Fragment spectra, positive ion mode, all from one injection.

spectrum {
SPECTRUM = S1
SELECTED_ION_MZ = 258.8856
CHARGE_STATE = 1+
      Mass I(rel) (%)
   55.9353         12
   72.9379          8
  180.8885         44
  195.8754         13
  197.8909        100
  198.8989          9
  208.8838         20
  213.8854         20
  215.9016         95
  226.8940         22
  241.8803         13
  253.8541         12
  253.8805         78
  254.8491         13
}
Likely inorganic or metal-containing ion. Confidence 0.80. RT = 394 s

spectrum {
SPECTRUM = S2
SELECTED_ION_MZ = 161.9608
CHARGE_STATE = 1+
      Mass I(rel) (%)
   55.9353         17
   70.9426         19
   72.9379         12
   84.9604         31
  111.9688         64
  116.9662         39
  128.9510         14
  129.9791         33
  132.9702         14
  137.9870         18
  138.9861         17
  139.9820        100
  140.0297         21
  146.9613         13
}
Likely inorganic or metal-containing ion. Confidence 0.80. RT = 395 s

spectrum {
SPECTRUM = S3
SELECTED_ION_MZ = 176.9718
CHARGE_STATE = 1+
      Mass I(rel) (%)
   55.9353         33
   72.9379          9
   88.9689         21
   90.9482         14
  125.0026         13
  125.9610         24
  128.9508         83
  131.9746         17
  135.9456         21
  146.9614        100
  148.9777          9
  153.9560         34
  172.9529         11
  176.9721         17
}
Likely inorganic or metal-containing ion. Confidence 0.80. RT = 396 s

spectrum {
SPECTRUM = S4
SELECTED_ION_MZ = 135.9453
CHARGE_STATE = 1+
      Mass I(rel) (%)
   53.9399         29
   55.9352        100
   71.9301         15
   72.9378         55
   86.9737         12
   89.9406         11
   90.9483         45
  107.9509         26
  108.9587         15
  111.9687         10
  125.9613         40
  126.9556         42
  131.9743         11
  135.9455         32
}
Likely inorganic or metal-containing ion. Confidence 0.80. RT = 402 s

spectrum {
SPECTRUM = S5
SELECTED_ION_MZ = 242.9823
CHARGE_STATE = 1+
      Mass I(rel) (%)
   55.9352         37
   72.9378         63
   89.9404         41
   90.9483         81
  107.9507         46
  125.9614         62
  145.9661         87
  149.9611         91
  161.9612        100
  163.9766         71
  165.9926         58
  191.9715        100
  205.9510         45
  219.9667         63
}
Likely inorganic or metal-containing ion. Confidence 0.80. RT = 402 s

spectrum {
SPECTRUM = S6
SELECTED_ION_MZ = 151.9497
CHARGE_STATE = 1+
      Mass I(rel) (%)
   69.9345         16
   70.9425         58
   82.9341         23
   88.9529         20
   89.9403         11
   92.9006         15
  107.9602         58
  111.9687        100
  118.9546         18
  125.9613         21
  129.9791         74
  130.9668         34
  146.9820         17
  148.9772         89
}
Likely inorganic or metal-containing ion. Confidence 0.80. RT = 408 s

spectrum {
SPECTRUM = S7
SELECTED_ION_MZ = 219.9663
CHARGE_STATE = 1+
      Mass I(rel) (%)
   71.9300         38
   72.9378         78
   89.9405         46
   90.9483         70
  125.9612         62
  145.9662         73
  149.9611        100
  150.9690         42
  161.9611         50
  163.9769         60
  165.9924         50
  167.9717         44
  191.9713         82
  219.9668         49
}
Likely inorganic or metal-containing ion. Confidence 0.80. RT = 410 s

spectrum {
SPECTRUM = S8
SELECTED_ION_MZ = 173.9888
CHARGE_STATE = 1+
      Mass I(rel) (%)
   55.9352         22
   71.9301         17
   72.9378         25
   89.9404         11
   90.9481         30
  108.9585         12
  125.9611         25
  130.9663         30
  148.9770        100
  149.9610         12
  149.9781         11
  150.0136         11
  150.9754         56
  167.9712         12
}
Likely inorganic or metal-containing ion. Confidence 0.80. RT = 416 s

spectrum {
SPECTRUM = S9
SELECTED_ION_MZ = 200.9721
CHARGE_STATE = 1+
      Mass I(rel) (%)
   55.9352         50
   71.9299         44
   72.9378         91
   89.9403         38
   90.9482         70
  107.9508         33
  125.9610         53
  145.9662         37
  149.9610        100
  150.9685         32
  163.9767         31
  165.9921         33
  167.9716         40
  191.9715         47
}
Likely inorganic or metal-containing ion. Confidence 0.80. RT = 424 s

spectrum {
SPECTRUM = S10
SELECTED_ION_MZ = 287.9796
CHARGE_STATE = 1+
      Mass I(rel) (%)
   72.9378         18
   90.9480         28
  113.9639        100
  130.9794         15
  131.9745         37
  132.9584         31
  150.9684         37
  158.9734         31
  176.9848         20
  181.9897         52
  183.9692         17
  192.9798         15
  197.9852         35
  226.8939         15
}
Likely inorganic or metal-containing ion. Confidence 0.80. RT = 435 s

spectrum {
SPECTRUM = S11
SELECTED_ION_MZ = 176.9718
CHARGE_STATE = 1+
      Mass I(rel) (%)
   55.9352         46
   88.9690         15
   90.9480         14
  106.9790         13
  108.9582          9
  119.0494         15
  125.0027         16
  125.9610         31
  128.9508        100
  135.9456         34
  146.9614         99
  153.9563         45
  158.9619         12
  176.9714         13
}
Likely inorganic or metal-containing ion. Confidence 0.80. RT = 457 s

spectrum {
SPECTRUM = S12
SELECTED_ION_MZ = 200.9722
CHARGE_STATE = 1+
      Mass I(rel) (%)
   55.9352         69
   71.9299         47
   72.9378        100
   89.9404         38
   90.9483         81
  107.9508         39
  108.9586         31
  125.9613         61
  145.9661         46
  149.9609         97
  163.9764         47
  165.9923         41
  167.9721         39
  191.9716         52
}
Likely inorganic or metal-containing ion. Confidence 0.80. RT = 458 s

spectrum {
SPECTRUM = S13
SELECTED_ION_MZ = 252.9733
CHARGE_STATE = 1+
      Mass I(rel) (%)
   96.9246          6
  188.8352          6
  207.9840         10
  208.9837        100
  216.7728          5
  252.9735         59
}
Likely inorganic or metal-containing ion. Confidence 0.65. RT = 469 s

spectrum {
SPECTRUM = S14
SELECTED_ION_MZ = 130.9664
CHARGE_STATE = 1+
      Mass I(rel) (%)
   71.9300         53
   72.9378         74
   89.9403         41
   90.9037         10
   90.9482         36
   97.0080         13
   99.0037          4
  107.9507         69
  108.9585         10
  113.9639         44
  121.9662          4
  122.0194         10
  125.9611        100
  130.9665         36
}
Likely inorganic or metal-containing ion. Confidence 0.80. RT = 478 s

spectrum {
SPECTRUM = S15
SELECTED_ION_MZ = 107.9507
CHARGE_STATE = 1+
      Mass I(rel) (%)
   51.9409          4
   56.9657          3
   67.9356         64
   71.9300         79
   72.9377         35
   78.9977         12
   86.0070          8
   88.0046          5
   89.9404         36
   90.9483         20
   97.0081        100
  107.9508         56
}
Likely inorganic or metal-containing ion. Confidence 0.80. RT = 487 s

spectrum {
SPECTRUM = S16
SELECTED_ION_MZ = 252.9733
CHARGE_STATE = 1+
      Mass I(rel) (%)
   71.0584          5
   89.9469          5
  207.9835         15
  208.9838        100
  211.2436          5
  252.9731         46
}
Likely inorganic or metal-containing ion. Confidence 0.65. RT = 500 s

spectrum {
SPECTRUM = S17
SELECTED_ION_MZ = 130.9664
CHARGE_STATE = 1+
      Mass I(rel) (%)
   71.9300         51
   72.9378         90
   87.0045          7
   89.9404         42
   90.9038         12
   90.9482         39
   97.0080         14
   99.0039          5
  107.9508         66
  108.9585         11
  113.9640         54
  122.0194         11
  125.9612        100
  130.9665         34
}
Likely inorganic or metal-containing ion. Confidence 0.80. RT = 509 s

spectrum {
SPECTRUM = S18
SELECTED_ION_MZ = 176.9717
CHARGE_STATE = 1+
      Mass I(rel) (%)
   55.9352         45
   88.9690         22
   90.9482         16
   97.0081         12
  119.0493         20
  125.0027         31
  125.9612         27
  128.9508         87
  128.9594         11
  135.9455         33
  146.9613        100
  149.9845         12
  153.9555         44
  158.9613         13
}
Likely inorganic or metal-containing ion. Confidence 0.80. RT = 518 s

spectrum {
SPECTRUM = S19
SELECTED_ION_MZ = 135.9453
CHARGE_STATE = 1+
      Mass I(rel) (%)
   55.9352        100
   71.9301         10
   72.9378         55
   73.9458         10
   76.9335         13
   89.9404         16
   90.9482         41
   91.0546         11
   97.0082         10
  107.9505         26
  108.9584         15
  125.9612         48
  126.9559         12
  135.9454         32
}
Likely inorganic or metal-containing ion. Confidence 0.80. RT = 522 s

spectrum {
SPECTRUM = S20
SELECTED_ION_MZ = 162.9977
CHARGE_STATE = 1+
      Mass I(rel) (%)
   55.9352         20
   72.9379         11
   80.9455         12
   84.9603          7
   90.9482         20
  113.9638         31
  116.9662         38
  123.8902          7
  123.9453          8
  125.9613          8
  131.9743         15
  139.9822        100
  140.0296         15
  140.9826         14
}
Likely inorganic or metal-containing ion. Confidence 0.80. RT = 547 s

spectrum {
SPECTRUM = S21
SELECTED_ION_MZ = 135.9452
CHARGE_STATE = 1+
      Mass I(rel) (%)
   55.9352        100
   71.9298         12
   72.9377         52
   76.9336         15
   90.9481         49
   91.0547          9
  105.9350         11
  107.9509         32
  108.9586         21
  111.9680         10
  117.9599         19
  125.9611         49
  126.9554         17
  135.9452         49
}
Likely inorganic or metal-containing ion. Confidence 0.80. RT = 552 s

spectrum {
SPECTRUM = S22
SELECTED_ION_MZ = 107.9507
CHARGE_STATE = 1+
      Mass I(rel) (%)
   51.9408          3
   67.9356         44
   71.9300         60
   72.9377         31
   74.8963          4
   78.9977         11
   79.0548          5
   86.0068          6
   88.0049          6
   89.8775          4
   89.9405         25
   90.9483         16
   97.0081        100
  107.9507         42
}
Likely inorganic or metal-containing ion. Confidence 0.80. RT = 561 s

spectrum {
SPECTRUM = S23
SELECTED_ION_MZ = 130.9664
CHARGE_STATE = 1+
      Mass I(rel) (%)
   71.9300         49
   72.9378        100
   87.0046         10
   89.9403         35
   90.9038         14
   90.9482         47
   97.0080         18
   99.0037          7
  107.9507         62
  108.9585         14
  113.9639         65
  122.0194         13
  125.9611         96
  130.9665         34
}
Likely inorganic or metal-containing ion. Confidence 0.80. RT = 569 s

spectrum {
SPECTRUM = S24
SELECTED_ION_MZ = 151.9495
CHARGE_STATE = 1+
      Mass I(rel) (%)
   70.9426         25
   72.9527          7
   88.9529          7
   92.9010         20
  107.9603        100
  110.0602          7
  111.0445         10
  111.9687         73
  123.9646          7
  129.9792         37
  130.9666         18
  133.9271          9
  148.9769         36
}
Likely inorganic or metal-containing ion. Confidence 0.80. RT = 573 s

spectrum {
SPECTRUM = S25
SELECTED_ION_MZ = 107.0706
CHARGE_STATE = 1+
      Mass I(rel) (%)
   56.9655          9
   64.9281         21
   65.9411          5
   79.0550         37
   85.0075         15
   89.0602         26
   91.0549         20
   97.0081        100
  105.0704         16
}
Ion C4H11O3+, likely [M+H]+ of C4H10O3; structure open. Some main peaks are unassigned, so the spectrum may be mixed. RT = 605 s

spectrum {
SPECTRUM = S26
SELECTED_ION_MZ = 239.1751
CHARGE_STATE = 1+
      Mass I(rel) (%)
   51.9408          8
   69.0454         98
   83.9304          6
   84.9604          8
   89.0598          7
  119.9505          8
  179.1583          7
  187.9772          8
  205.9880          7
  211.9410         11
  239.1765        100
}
Ion C13H23N2O2+, likely [M+H]+ of C13H22N2O2; structure open. Confidence 0.78. RT = 607 s.
Chance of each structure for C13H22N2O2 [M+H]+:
10-imidazol-1-yldecanoic acid, O=C(O)CCCCCCCCCn1ccnc1, p=0.24
8-imidazol-1-yl-8-methylnonanoic acid, CC(C)(CCCCCCC(=O)O)n1ccnc1, p=0.11
something else, p=0.65
Fragment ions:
239.1765: precursor
69.0454: C3H5N2+

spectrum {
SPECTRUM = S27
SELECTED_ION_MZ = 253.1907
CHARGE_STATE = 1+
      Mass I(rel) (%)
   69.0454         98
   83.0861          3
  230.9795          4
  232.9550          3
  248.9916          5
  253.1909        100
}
Ion formula probably C14H25N2O2+. Confidence 0.77. RT = 611 s.
Chance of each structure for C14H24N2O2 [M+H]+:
11-imidazol-1-ylundecanoic acid, O=C(O)CCCCCCCCCCn1ccnc1, p=0.37
something else, p=0.63
Fragment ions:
253.1909: precursor
69.0454: C3H5N2+

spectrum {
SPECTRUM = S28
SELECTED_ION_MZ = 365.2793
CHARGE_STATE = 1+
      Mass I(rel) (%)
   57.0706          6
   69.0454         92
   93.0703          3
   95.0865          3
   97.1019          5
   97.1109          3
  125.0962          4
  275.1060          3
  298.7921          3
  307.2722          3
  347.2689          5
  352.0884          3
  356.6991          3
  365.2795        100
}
Ion C21H37N2O3+, likely [M+H]+ of C21H36N2O3; structure open. Confidence 0.80. RT = 615 s.
Fragment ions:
365.2795: precursor
347.2689: C21H35N2O2+ loss of H2O
125.0962: C8H13O+
97.1019: C7H13+
69.0454: C3H5N2+
57.0706: C4H9+

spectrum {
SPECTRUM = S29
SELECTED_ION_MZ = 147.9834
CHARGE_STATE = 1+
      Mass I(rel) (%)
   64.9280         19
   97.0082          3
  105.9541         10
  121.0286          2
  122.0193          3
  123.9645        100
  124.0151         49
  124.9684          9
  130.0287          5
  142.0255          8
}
Likely inorganic or metal-containing ion. Confidence 0.80. RT = 619 s

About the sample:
Source given for the study: Rattus norvegicus
MS platform: Q Exactive
Method: wash method
Data set: ONR Primary - Stool and Plasma
